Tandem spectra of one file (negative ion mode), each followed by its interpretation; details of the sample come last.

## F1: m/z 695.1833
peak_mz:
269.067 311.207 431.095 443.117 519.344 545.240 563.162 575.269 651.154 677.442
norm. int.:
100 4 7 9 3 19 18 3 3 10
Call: Best ion formula, uncertain: C31H35O18-. This ion alone may not settle the call. (p = 0.66). It comes off at 2639 s. Energy setting: 35.
Peaks:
269.067: C12H13O7-
563.162: C23H31O16-

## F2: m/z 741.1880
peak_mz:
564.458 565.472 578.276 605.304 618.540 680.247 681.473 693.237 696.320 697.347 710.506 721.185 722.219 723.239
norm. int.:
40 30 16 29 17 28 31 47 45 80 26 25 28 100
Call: Best ion formula, uncertain: C32H37O20-. Some main peaks are unassigned, so the spectrum may be mixed. It comes off at 2639 s. Energy setting: 35.

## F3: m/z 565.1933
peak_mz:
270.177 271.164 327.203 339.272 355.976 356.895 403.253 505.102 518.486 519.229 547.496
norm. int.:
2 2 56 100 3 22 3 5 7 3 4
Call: Candidate ion formulas, none certain: C22H38N4O7PS2- (score 0.15, explains 61%). It comes off at 2662 s. Energy setting: 35.

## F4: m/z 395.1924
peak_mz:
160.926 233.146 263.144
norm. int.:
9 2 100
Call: Best ion formula, uncertain: C17H31O10-. Some main peaks are unassigned, so the spectrum may be mixed. It comes off at 2721 s. Energy setting: 35.

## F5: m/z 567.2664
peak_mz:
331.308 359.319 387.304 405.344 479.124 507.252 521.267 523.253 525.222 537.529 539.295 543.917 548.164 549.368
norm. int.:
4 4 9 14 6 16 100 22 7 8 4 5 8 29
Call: Best ion formula, uncertain: C25H43O14-. It comes off at 2647 s. Energy setting: 35.

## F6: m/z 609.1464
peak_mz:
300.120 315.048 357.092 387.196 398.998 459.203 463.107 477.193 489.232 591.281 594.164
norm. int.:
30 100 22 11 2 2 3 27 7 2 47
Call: Best ion formula, uncertain: C27H29O16-. A better scan would help confirm this. It comes off at 2676 s. Energy setting: 35.

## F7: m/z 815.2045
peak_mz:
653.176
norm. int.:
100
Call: Best ion formula, uncertain: C38H39O20-. A better scan would help confirm this. It comes off at 2698 s. Energy setting: 35.

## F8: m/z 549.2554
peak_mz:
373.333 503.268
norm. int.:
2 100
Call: Best ion formula, uncertain: C25H41O13-. A better scan would help confirm this. Some main peaks are unassigned, so the spectrum may be mixed. It comes off at 2702 s. Energy setting: 35.

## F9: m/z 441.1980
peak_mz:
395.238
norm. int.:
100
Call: Best ion formula, uncertain: C18H33O12-. A better scan would help confirm this. Some main peaks are unassigned, so the spectrum may be mixed. It comes off at 2724 s. Energy setting: 35.

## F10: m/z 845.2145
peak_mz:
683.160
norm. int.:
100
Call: Best ion formula, uncertain: C39H41O21-. A better scan would help confirm this. (p = 0.76). It comes off at 2719 s. Energy setting: 35.
Peaks:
683.160: C33H31O16-

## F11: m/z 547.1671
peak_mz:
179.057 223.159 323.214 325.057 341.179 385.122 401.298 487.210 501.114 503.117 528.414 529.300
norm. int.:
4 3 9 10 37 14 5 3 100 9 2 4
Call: Best ion formula, uncertain: C23H31O15-. A better scan would help confirm this. Some main peaks are unassigned, so the spectrum may be mixed. It comes off at 2728 s. Energy setting: 35.

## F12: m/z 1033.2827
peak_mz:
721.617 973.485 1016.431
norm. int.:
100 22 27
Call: Best ion formula, uncertain: C47H53O26-. A better scan would help confirm this. Some main peaks are unassigned, so the spectrum may be mixed. It comes off at 2754 s. Energy setting: 35.

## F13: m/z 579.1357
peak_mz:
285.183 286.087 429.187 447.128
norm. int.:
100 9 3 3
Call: Composition C26H27O15-; not identified further. A better scan would help confirm this. Some main peaks are unassigned, so the spectrum may be mixed. It comes off at 2675 s. Energy setting: 35.

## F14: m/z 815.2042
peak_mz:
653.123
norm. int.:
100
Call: Best ion formula, uncertain: C38H39O20-. A better scan would help confirm this. Some main peaks are unassigned, so the spectrum may be mixed. It comes off at 2700 s. Energy setting: 35.

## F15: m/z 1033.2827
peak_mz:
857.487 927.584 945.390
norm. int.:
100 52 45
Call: Best ion formula, uncertain: C47H53O26-. A better scan would help confirm this. Some main peaks are unassigned, so the spectrum may be mixed. It comes off at 2753 s. Energy setting: 35.

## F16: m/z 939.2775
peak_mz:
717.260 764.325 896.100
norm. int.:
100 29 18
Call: Best ion formula, uncertain: C42H51O24-. A better scan would help confirm this. (p = 0.78). It comes off at 2751 s. Energy setting: 35.
Peaks:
717.260: C32H45O18-

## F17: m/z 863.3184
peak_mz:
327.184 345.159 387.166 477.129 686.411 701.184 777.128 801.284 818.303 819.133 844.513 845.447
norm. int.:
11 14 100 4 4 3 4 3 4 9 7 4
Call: Best ion formula, uncertain: C38H55O22-. (p = 0.56). It comes off at 2734 s. Energy setting: 35.
Peaks:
387.166: C18H27O9-

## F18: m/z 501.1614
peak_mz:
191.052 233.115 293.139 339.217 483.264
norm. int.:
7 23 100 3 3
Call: Best ion formula, uncertain: C22H29O13-. This ion alone may not settle the call. (p = 0.71). It comes off at 2730 s. Energy setting: 35.
Peaks:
293.139: C16H21O5-

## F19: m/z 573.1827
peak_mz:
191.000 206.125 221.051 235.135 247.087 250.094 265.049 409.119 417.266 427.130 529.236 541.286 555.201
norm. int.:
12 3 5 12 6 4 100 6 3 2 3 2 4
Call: Unassigned. It comes off at 2654 s. Energy setting: 35.

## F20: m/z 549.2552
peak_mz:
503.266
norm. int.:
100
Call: Best ion formula, uncertain: C25H41O13-. A better scan would help confirm this. Some main peaks are unassigned, so the spectrum may be mixed. It comes off at 2704 s. Energy setting: 35.

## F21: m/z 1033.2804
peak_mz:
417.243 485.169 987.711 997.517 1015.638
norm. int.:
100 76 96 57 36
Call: Best ion formula, uncertain: C47H53O26-. A better scan would help confirm this. Some main peaks are unassigned, so the spectrum may be mixed. It comes off at 2758 s. Energy setting: 35.

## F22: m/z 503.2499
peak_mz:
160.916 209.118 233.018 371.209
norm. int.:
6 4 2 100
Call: Best ion formula, uncertain: C24H39O11-. This ion alone may not settle the call. (p = 0.87). It comes off at 2704 s. Energy setting: 35.
Peaks:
371.209: C19H31O7-

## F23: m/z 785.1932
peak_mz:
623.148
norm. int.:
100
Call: Best ion formula, uncertain: C37H37O19-. A better scan would help confirm this. It comes off at 2697 s. Energy setting: 35.

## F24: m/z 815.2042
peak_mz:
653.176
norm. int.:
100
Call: Best ion formula, uncertain: C38H39O20-. A better scan would help confirm this. It comes off at 2696 s. Energy setting: 35.

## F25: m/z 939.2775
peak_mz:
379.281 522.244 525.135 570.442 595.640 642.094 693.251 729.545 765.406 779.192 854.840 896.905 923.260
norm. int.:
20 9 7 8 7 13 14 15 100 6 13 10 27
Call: Best ion formula, uncertain: C42H51O24-. A better scan would help confirm this. Some main peaks are unassigned, so the spectrum may be mixed. It comes off at 2753 s. Energy setting: 35.

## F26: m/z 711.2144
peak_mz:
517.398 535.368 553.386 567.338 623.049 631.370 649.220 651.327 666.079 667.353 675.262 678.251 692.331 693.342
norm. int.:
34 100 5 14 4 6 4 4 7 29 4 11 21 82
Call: Best ion formula, uncertain: C32H39O18-. Some main peaks are unassigned, so the spectrum may be mixed. It comes off at 2664 s. Energy setting: 35.

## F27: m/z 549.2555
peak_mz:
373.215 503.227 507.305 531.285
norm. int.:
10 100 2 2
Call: Best ion formula, uncertain: C25H41O13-. A better scan would help confirm this. Some main peaks are unassigned, so the spectrum may be mixed. It comes off at 2700 s. Energy setting: 35.

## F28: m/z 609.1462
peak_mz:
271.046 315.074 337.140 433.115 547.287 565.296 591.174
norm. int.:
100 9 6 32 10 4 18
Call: Best ion formula, uncertain: C27H29O16-. (p = 0.89). It comes off at 2632 s. Energy setting: 35.
Peaks:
271.046: C11H11O8-
315.074: C13H15O9-
433.115: C21H21O10-
Chance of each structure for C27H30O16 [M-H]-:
Shomaside A, COc1cc(C=CC(=O)OC(C(=O)O)C(O)(Cc2ccc(O)c(O)c2)C(=O)O)ccc1OC1OC(CO)C(O)C(O)C1O, p=16%
other, p=84%

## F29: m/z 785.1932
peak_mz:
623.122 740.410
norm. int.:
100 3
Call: Best ion formula, uncertain: C37H37O19-. A better scan would help confirm this. (p = 0.87). It comes off at 2695 s. Energy setting: 35.
Peaks:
623.122: C34H23O12-

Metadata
Listed for the study as a whole: Petroselinum crispum, blank sample
Acquired on: LTQ-FT (Thermo Fisher Scientific)
Sample: cultivar: Paramount; organism: Petroselinum crispum; treatment: greenhouse grown, 34S labeled; tissue: shoot
Project: LC-MS analysis of parsley
Accession: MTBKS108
